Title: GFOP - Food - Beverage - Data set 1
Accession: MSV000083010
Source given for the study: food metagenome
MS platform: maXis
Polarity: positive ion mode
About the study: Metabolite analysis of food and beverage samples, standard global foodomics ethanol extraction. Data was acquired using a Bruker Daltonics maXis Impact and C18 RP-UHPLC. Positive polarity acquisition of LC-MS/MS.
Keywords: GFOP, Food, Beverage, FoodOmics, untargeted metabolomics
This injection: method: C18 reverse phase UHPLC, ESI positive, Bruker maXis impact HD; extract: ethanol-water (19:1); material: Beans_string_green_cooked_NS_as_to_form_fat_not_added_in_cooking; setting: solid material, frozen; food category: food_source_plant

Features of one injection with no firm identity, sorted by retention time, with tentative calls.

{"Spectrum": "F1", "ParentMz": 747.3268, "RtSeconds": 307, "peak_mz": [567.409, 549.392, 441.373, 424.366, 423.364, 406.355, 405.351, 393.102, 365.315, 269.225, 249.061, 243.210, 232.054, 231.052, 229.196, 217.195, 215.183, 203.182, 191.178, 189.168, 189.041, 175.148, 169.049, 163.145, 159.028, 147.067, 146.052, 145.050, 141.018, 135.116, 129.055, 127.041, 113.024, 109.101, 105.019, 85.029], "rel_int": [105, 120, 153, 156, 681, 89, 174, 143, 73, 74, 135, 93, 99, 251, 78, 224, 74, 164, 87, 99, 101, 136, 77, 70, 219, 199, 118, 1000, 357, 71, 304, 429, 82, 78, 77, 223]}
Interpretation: Fragments with one fitting formula: 163.145 C7H19N2O2+, 147.067 C7H7N4+, 145.050 C6H9O4+, 129.055 C6H9O3+, 109.101 C8H13+. No formula scored well. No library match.

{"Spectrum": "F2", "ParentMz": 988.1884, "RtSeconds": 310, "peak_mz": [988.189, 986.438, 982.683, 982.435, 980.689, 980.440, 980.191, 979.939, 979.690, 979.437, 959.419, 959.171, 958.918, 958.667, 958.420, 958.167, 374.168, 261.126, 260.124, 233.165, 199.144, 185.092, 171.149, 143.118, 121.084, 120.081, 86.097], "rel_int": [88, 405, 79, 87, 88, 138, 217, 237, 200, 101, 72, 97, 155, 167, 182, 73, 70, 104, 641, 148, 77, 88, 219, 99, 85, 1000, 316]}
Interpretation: Fragments with one fitting formula: 143.118 C7H15N2O+, 120.081 C8H10N+, 86.097 C5H12N+. No formula scored well. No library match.

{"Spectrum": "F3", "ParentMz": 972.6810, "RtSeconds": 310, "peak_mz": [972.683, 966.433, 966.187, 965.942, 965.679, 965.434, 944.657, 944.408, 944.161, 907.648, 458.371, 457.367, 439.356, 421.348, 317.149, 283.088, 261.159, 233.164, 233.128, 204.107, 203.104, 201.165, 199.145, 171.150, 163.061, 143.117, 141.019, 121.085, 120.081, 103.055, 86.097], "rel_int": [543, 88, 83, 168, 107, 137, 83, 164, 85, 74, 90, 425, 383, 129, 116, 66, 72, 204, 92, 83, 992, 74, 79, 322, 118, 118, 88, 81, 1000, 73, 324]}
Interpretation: Fragments with one fitting formula: 171.150 C9H19N2O+, 163.061 C7H7N4O+, 120.081 C8H10N+, 86.097 C5H12N+. No formula scored well. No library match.
